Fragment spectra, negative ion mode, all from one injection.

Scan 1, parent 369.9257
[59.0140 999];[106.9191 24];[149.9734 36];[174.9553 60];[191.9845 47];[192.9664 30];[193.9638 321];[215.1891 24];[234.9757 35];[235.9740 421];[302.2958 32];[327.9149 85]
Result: Likely inorganic or metal-containing ion. (p = 0.80). Retention time: 5.6 min. Energy setting: 40.

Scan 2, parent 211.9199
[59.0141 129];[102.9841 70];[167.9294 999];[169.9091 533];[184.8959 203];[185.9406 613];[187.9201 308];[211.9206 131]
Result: Likely inorganic or metal-containing ion. (p = 0.80). Retention time: 5.7 min. Energy setting: 40.

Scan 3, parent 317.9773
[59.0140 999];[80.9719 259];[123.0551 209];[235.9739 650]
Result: Probably not a sample metabolite as such: salt cluster ion, C6H11NO8PNaK-. (p = 0.85). Retention time: 5.6 min. Energy setting: 40.

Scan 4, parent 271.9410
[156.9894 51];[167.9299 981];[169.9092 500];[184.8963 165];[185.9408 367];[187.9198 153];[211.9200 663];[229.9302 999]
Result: Likely inorganic or metal-containing ion. (p = 0.80). Retention time: 5.5 min. Energy setting: 40.

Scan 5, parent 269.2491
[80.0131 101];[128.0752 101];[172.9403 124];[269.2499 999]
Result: Best ion formula, uncertain: C17H33O2-. Retention time: 5.5 min. Energy setting: 40.

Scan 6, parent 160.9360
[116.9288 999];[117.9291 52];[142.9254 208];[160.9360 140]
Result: Likely inorganic or metal-containing ion. (p = 0.80). Retention time: 5.6 min. Energy setting: 40.

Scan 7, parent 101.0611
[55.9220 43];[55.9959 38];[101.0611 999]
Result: Composition C5H9O2-; not identified further. A better scan would help confirm this. The spectrum may be mixed. Retention time: 5.7 min. Energy setting: 40.

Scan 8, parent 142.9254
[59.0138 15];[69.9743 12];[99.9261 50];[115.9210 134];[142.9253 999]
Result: Best ion formula, uncertain: C3BrN2-. A better scan would help confirm this. Retention time: 5.5 min. Energy setting: 40.

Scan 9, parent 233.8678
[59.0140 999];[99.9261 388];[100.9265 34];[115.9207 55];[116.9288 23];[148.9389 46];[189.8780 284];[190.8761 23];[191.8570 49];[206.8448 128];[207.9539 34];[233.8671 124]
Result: Likely inorganic or metal-containing ion. (p = 0.80). Retention time: 5.6 min. Energy setting: 40.

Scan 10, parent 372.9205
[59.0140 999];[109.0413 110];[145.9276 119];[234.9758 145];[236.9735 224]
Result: No confident match or formula. Retention time: 5.5 min. Energy setting: 40.

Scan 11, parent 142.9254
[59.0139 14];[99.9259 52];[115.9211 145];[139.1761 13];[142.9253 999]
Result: Best ion formula, uncertain: C3BrN2-. A better scan would help confirm this. Retention time: 5.7 min. Energy setting: 40.

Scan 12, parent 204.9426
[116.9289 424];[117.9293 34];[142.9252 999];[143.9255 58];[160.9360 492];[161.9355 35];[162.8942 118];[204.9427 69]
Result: Likely inorganic or metal-containing ion. (p = 0.80). Retention time: 5.6 min. Energy setting: 40.

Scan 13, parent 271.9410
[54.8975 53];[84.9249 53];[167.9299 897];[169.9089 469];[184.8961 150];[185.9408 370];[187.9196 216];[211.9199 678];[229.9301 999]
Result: Likely inorganic or metal-containing ion. (p = 0.80). Retention time: 5.7 min. Energy setting: 40.

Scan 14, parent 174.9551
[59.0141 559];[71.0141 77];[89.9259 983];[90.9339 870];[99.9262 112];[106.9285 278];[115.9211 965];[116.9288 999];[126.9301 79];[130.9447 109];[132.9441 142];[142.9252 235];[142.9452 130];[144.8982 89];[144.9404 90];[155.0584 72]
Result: Likely inorganic or metal-containing ion. (p = 0.80). Retention time: 5.6 min. Energy setting: 40.

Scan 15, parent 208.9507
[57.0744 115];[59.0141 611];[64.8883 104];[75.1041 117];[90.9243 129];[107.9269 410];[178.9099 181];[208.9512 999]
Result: Likely inorganic or metal-containing ion. (p = 0.80). Retention time: 5.6 min. Energy setting: 40.

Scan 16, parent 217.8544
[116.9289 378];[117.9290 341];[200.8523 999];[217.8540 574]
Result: Likely inorganic or metal-containing ion. (p = 0.80). Retention time: 5.6 min. Energy setting: 40.

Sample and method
Species: Mus musculus
Acquired on: Thermo Q Exactive HF hybrid Orbitrap
Study design: Metabolomics of the anterior cingulate cortex of two autism mouse models (Shank3b knockout and FMR1 knockout) compared with their wild-type controls. The design has four mice per genotype plus pooled QC runs.
Material: anterior cingulate cortex
Genotype: FMR1 knockout
Run details: treatment: KO; sample source: Anterior Cingulate Cortex; chromatography: Reversed phase; Thermo Hypersil GOLD aQ (100 x 2.1mm,1.9um)
Title: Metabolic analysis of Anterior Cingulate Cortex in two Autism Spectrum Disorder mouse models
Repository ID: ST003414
